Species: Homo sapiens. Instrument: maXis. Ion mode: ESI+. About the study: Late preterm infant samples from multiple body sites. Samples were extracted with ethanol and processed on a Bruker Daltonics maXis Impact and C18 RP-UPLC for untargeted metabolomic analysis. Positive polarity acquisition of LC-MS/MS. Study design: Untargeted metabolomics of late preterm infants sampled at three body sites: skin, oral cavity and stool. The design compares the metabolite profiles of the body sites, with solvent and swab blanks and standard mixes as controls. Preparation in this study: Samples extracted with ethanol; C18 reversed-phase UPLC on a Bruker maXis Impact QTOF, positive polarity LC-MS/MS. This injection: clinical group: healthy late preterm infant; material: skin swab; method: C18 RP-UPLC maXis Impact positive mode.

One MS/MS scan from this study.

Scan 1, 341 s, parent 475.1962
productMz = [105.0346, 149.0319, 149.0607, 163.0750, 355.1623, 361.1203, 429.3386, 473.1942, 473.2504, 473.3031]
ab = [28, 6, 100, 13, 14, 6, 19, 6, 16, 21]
label = ["C7H5O+", "", "C9H9O2+", "C10H11O2+", "", "", "", "", "", ""]
Assignment: Ion C25H31O9+, likely [M+H]+ of C25H30O9; structure open. Another ion of the same compound would help confirm this.
